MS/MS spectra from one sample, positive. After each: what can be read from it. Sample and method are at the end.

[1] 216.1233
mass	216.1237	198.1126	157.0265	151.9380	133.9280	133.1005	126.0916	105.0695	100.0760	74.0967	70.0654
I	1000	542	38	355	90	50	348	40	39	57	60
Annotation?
Ion C10H18NO4+, likely [M+H]+ of C10H17NO4; structure open. tR 7.2 min.
Annotated peaks: m/z 70.0654 C4H8N+; m/z 74.0967 C4H12N+; m/z 100.0760 C5H10NO+; m/z 105.0695 C8H9+; m/z 126.0916 C7H12NO+ (loss of C3H6O3); m/z 198.1126 C10H16NO3+ (loss of H2O); m/z 216.1237 C10H18NO4+ (precursor)

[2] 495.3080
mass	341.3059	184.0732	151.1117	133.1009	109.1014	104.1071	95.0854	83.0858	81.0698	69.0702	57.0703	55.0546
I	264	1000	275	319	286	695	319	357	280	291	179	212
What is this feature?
Low-mass fragments fit 151.1117 C10H15O+, 133.1009 C10H13+, 109.1014 C8H13+, 104.1071 C5H14NO+, 95.0854 C7H11+, 83.0858 C6H11+, 81.0698 C6H9+, 69.0702 C5H9+, 57.0703 C4H9+, 55.0546 C4H7+. Commonly read as 104.1071 (choline), though other structures fit. Tentative formulas, best first: C26H43N2O7+ (100% of fragment height). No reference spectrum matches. tR 7.2 min.

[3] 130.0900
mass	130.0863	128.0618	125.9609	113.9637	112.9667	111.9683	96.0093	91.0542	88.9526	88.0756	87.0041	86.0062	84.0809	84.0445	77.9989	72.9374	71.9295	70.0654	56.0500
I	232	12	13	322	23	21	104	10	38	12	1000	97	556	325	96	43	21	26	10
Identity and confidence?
No confident formula. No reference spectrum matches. tR 7.1 min.

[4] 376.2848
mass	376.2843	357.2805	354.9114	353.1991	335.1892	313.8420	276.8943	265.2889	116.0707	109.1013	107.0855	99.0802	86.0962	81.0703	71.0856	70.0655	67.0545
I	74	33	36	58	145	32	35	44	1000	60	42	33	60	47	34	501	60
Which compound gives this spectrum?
A weak lead: FA 18:3 amide of proline, C23H37NO3, [M+H]+. tR 7.2 min.
Annotated peaks: m/z 67.0545 C5H7+; m/z 70.0655 C4H8N+; m/z 81.0703 C6H9+; m/z 86.0962 C5H12N+; m/z 107.0855 C8H11+; m/z 109.1013 C8H13+; m/z 116.0707 C5H10NO2+; m/z 376.2843 C23H38NO3+ (precursor)

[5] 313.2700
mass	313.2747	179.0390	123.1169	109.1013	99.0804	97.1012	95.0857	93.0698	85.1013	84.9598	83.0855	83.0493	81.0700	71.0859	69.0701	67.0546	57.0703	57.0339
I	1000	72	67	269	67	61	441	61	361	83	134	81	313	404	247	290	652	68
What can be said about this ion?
Low-mass fragments fit 109.1013 C8H13+, 99.0804 C6H11O+, 97.1012 C7H13+, 95.0857 C7H11+, 93.0698 C7H9+, 85.1013 C6H13+, 83.0855 C6H11+, 83.0493 C5H7O+, 81.0700 C6H9+, 71.0859 C5H11+, 69.0701 C5H9+, 67.0546 C5H7+, 57.0703 C4H9+, 57.0339 C3H5O+. No confident formula. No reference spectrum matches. tR 7.1 min.

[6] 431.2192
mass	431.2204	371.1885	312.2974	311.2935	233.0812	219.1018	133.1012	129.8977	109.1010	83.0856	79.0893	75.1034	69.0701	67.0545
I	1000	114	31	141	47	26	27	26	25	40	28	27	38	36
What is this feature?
Best ion formula, uncertain: C26H32NaO4+. Another ion of the same compound would help confirm this. tR 7.1 min.

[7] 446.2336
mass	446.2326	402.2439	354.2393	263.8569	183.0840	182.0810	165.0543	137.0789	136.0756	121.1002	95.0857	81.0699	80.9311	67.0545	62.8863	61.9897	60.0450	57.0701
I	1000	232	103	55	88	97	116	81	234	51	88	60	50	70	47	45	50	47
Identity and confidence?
Best ion formula, uncertain: C23H37NNaO4S+. A better scan would help confirm this. tR 7.1 min.
Annotated peaks: m/z 57.0701 C4H9+; m/z 60.0450 C2H6NO+; m/z 67.0545 C5H7+; m/z 81.0699 C6H9+; m/z 95.0857 C7H11+; m/z 121.1002 C9H13+; m/z 136.0756 C8H10NO+; m/z 165.0543 C9H9O3+; m/z 182.0810 C9H12NO3+; m/z 183.0840 C10H15OS+; m/z 354.2393 C21H33NNaO2+ (loss of C2H4O2S); m/z 402.2439 C22H37NNaO2S+ (loss of CO2); m/z 446.2326 C23H37NNaO4S+ (precursor)

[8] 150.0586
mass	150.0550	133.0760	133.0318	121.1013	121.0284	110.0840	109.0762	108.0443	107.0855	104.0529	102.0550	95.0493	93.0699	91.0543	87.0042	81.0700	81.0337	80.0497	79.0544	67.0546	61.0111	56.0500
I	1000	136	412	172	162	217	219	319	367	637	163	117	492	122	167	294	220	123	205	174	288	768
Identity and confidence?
C5H11NO2S, seen as [M+H]+; assigned to Methionine, CSCCC(N)C(=O)O. tR 7.1 min.

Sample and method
Source given for the study: C57BL/6N
Acquired on: Q Exactive
Time: post stress
Extract: methanol-water (1:1)
Latitude and longitude as deposited: 42.06 N, 87.67 W
Material: control food
Method: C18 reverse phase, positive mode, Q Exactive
Study: ONR Primary - Stool
